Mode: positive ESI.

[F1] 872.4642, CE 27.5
m=86.0607;h=322 [C4H8NO+]
m=107.0496;h=999 [C7H7O+]
m=116.1074;h=403 [C6H14NO+]
m=142.0865;h=178 [C7H12NO2+]
m=212.1647;h=691 [C12H22NO2+]
m=230.1753;h=135 [C12H24NO3+]
m=374.2176;h=333 [C18H32NO7+]
m=392.2283;h=133 [C18H34NO8+]
m=424.3065;h=127 [C24H42NO5+]
m=442.3171;h=149 [C24H44NO6+]
Annotation?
C43H70NO17+; most likely C43H69NO17 as [M+H]+. No structure assigned.

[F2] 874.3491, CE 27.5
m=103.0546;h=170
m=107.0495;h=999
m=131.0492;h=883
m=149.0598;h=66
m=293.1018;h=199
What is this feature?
Low-mass fragments fit 131.0492 C9H7O+, 107.0495 C7H7O+, 103.0546 C8H7+.

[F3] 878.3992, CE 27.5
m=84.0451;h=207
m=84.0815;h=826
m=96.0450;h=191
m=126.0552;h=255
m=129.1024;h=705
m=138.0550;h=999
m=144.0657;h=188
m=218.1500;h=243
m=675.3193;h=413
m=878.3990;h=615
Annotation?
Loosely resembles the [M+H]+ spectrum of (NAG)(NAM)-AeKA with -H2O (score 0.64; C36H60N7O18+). Low-mass fragments fit 144.0657 C6H10NO3+, 138.0550 C7H8NO2+, 129.1024 C6H13N2O+, 126.0552 C6H8NO2+, 96.0450 C5H6NO+, 84.0815 C5H10N+, 84.0451 C4H6NO+. Often a marker: 84.0815 (lysine or pipecolate immonium), 84.0451 (glutamate or glutamine fragment); isomers are possible.

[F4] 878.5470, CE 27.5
m=67.0551;h=194 [C5H7+]
m=79.0550;h=250 [C6H7+]
m=81.0706;h=190 [C6H9+]
m=91.0549;h=211 [C7H7+]
m=93.0705;h=242 [C7H9+]
m=95.0861;h=161 [C7H11+]
m=105.0704;h=158 [C8H9+]
m=281.1751;h=449 [C16H25O4+]
m=313.2739;h=399 [C19H37O3+]
m=519.4048;h=999 [C32H55O5+]
Annotation?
C44H80NO16+; most likely C44H76O16 as [M+NH4]+. No structure assigned.

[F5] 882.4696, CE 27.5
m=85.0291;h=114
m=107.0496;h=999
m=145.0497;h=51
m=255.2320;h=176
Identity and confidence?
Low-mass fragments fit 107.0496 C7H7O+, 85.0291 C4H5O2+.

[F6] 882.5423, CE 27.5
m=81.0342;h=314 [C5H5O+]
m=81.0706;h=183 [C6H9+]
m=83.0862;h=161 [C6H11+]
m=85.0291;h=224 [C4H5O2+]
m=193.1225;h=234 [C12H17O2+]
m=211.1329;h=420 [C12H19O3+]
m=267.1595;h=165 [C15H23O4+]
m=285.1697;h=558 [C15H25O5+]
m=313.2737;h=598 [C19H37O3+]
m=523.3995;h=999 [C31H55O6+]
Best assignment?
C43H80NO17+; most likely C43H76O17 as [M+NH4]+. No structure assigned.

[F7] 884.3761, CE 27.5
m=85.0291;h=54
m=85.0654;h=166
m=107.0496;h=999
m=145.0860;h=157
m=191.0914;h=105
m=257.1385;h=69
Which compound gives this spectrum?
Low-mass fragments fit 145.0860 C7H13O3+, 107.0496 C7H7O+, 85.0654 C5H9O+, 85.0291 C4H5O2+.

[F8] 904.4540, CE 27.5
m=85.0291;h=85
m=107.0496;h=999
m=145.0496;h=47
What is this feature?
Low-mass fragments fit 107.0496 C7H7O+, 85.0291 C4H5O2+.

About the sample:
Source given for the study: Bletilla striata
Mass spectrometer: Q Exactive
Data set: Reference metabolome of Bletilla striata, several tissues, redundant spectra removed
